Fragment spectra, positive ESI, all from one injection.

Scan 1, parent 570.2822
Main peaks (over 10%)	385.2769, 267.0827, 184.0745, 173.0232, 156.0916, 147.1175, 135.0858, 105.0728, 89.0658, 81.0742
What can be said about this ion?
A weak lead: LPS 22:6, C28H44NO9P, [M+H]+. This ion alone may not settle the call. (p = 0.62). tR 392 s.
Annotated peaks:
  147.1175 C11H15+
  184.0745 C12H10NO+

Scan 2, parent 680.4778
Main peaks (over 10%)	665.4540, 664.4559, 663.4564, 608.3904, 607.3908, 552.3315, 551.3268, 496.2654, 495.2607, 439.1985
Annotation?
Likely Tris(2,4-di-tert-butylphenyl)phosphate, CC(C)(C)c1ccc(OP(=O)(Oc2ccc(C(C)(C)C)cc2C(C)(C)C)Oc2ccc(C(C)(C)C)cc2C(C)(C)C)c(C(C)(C)C)c1 (C42H63O4P, [M+NH4]+). tR 628 s.

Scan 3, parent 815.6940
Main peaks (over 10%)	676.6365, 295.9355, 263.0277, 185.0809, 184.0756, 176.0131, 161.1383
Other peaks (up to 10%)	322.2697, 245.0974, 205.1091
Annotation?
A weak lead: SM 42:1;O2, C47H95N2O6P, [M+H]+. This scan alone may not settle the call. (p = 0.68). tR 564 s.
Annotated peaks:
  184.0756 C12H10NO+
  676.6365 C40H87NO4P+

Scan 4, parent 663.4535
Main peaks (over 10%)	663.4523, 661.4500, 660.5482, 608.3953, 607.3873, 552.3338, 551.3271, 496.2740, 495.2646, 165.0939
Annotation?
[M+H]+ of C42H63O4P; best candidate, uncertain: Tris(2,4-di-tert-butylphenyl)phosphate, CC(C)(C)c1ccc(OP(=O)(Oc2ccc(C(C)(C)C)cc2C(C)(C)C)Oc2ccc(C(C)(C)C)cc2C(C)(C)C)c(C(C)(C)C)c1. tR 625 s.

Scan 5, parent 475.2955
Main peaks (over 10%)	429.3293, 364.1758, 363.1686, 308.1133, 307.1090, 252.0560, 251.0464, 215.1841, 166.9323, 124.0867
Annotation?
C28H44O4P+; most likely C28H43O4P as [M+H]+. No structure assigned. tR 520 s.

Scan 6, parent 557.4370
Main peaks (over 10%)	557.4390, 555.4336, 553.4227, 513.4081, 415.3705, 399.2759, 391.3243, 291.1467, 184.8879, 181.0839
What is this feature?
Ion formula probably C30H62NaO7+. This ion alone may not settle the call. Much of the strong signal is not assigned to this ion. tR 612 s.

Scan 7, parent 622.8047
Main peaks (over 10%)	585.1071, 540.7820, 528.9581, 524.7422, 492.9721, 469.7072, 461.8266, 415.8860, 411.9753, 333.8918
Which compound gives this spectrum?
Likely inorganic or metal-containing ion. (p = 0.65). tR 77 s.

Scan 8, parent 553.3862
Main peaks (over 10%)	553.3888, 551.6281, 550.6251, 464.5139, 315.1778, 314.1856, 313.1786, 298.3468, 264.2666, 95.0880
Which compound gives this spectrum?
[M+Na]+ of C33H54O5; a weak lead is vitamin e succinate, Cc1c(C)c2c(c(C)c1OC(=O)CCC(=O)O)CCC(C)(CCCC(C)CCCC(C)CCCC(C)C)O2 or something close to it. tR 667 s.

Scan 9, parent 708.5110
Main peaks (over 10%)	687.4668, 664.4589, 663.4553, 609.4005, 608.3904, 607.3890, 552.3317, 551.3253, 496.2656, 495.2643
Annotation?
Losses from the precursor: C2H7N to 663.4553. Ranked ion formulas (unconfirmed): C37H76NO7P2+ (score 0.10, explains 61%). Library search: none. tR 630 s.

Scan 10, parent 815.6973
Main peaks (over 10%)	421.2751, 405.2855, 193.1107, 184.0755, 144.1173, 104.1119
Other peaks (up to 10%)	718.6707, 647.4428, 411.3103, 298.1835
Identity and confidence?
Probably SM 42:1;O2, C47H95N2O6P, as [M+H]+. (p = 0.75). tR 542 s.
Annotated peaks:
  184.0755 C12H10NO+
  405.2855 C20H42N2O4P+

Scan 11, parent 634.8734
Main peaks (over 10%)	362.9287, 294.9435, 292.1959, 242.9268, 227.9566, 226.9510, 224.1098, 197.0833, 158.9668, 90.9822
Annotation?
Likely inorganic or metal-containing ion. This scan alone may not settle the call. (p = 0.78). tR 792 s.

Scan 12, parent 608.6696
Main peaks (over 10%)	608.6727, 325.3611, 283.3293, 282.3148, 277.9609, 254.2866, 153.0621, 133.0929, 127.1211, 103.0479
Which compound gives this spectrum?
Ion formula probably C41H86NO+. Much of the strong signal is not assigned to this ion. tR 758 s.

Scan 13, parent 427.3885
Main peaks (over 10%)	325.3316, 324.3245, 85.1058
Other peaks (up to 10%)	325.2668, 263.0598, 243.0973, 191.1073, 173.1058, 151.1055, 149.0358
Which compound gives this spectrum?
C25H51N2O3+; most likely C25H50N2O3 as [M+H]+. No structure assigned. (p = 0.81). tR 449 s.
Structure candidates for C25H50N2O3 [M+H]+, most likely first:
  carboxymethyl-dimethyl-[3-(octadecanoylamino)propyl]azanium, CCCCCCCCCCCCCCCCCC(=O)NCCC[N+](C)(C)CC(=O)[O-] 0.34
  CC(C)CCCCCCCCCCCCCCC(=O)NCCC[N+](C)(C)CC(=O)[O-] 0.08
  not listed 0.58
Annotated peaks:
  191.1073 C12H15O2+
  324.3245 C21H42NO+

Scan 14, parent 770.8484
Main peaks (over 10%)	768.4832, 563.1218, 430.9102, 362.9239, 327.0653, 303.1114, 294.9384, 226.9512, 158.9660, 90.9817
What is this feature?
Reads as salt cluster ion (C11H7O18F6Na10+). This scan alone may not settle the call. (p = 0.88). tR 792 s.

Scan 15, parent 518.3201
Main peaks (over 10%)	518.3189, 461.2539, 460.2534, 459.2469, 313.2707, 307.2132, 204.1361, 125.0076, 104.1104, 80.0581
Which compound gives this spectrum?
A weak lead: LPC 16:0, C24H50NO7P, [M+Na]+. tR 408 s.

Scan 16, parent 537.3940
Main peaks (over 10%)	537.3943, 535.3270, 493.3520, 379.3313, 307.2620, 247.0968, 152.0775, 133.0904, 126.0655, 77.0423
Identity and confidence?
Ion formula probably C35H53O4+. This scan alone may not settle the call. tR 569 s.

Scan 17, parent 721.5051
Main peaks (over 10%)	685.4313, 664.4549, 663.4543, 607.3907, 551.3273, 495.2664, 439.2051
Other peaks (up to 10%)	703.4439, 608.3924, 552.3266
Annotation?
Ion formula probably C44H70N2O4P+. This ion alone may not settle the call. (p = 0.83). tR 635 s.
Annotated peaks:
  439.2051 C26H32O4P+
  495.2664 C30H40O4P+
  551.3273 C34H48O4P+
  552.3266 C33H47NO4P+
  607.3907 C38H56O4P+
  663.4543 C42H64O4P+ (C2H6N2 lost)

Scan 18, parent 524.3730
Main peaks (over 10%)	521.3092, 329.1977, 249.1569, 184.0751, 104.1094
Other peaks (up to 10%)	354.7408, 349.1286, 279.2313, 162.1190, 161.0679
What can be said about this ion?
Ion formula probably C26H55NO7P+. (p = 0.58). tR 454 s.
Annotated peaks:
  184.0751 C12H10NO+
  279.2313 C18H31O2+

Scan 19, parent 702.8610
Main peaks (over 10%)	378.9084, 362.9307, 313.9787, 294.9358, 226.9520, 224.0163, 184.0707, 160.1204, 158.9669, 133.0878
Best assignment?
Reads as salt cluster ion (C7H14O21P2Na9+). This scan alone may not settle the call. (p = 0.77). tR 791 s.

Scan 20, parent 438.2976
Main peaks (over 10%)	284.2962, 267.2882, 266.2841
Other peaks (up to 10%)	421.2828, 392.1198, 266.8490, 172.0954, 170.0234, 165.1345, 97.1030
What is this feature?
Probably LPE O-16:1, C21H44NO6P, as [M+H]+. (p = 0.75). tR 417 s.
Annotated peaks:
  266.2841 C18H36N+
  284.2962 C18H38NO+

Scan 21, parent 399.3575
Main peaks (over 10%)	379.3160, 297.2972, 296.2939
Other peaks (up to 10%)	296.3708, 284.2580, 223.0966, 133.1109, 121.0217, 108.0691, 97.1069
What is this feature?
C23H47N2O3+; most likely C23H46N2O3 as [M+H]+. No structure assigned. Likely class: Carboxylic acids and derivatives. (p = 0.90). tR 405 s.
Structure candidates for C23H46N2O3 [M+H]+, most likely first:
  pendecamaine, CCCCCCCCCCCCCCCC(=O)NCCC[N+](C)(C)CC(=O)[O-] 0.49
  not listed 0.51
Annotated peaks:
  284.2580 C17H34NO2+
  296.2939 C19H38NO+

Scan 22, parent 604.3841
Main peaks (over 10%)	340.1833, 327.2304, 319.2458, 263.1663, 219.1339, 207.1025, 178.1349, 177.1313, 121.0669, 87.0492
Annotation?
Ion formula probably C34H54NO8+. tR 474 s.

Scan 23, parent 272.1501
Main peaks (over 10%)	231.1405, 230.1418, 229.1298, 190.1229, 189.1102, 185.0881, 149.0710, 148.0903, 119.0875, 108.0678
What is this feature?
No formula scored well. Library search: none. tR 790 s.

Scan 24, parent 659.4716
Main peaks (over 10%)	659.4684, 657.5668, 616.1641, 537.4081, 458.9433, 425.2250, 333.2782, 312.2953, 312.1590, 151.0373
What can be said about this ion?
Ion formula probably C34H68NaO10+. This ion alone may not settle the call. tR 579 s.

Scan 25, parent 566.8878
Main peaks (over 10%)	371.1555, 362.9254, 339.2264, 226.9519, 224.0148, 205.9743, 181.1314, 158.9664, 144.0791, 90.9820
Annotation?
Likely inorganic or metal-containing ion. This scan alone may not settle the call. (p = 0.76). tR 792 s.

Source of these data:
Organism or sample type: Mus musculus
MS platform: maXis
Sample: method: extraction ethanol-water (9:1); C18 positive ESI; extract: ethanol-water (9:1); genotype: germ free; sex: female; health: healthy
Data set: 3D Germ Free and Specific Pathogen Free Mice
